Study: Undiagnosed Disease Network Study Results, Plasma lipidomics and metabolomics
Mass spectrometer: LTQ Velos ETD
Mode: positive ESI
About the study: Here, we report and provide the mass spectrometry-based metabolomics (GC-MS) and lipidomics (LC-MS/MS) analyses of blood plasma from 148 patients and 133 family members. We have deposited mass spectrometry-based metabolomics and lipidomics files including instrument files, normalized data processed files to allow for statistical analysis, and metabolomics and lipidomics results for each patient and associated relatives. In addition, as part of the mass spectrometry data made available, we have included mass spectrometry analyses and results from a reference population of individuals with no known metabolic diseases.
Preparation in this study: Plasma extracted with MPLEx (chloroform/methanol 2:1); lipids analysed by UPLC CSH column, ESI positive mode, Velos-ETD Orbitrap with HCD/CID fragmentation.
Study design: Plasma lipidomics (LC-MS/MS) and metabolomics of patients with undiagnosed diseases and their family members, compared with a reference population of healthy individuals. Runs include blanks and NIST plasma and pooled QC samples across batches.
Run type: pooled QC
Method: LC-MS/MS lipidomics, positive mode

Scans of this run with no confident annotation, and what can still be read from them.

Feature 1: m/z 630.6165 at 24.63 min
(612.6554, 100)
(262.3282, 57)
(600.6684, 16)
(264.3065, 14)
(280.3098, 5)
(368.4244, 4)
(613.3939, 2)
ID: Composition C42H80NO2+; not identified further. A better scan would help confirm this. Some main peaks are unassigned, so the spectrum may be mixed.

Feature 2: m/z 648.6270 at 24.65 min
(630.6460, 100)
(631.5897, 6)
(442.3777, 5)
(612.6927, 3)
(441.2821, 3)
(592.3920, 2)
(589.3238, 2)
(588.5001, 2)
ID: Ion formula probably C42H82NO3+.

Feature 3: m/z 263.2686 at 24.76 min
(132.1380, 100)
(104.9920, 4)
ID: Ion formula probably C14H35N2O2+.
Peaks:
132.1380 = C7H18NO+

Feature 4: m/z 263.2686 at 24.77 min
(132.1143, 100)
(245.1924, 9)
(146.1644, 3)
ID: Ion formula probably C14H35N2O2+. A better scan would help confirm this.

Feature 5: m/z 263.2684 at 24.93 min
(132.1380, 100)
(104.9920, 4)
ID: Ion formula probably C14H35N2O2+.
Peaks:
132.1380 = C7H18NO+

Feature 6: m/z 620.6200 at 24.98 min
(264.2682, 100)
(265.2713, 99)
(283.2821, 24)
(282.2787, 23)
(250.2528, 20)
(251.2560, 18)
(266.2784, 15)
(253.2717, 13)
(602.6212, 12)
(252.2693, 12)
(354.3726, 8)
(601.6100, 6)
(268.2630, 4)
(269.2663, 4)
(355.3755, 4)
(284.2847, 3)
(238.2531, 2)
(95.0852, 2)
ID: Ion formula probably C41H80NO2+. What was isolated is the M+2 isotope of that ion.

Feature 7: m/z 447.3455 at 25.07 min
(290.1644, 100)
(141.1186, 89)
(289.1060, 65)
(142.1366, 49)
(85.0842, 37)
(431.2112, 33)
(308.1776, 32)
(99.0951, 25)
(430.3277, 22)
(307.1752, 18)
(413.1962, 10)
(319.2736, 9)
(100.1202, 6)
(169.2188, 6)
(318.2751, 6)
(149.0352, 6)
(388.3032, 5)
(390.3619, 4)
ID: Ion formula probably C28H47O4+. A better scan would help confirm this. Some main peaks are unassigned, so the spectrum may be mixed.

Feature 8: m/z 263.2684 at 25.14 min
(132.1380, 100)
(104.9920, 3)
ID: Ion formula probably C14H35N2O2+.
Peaks:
132.1380 = C7H18NO+
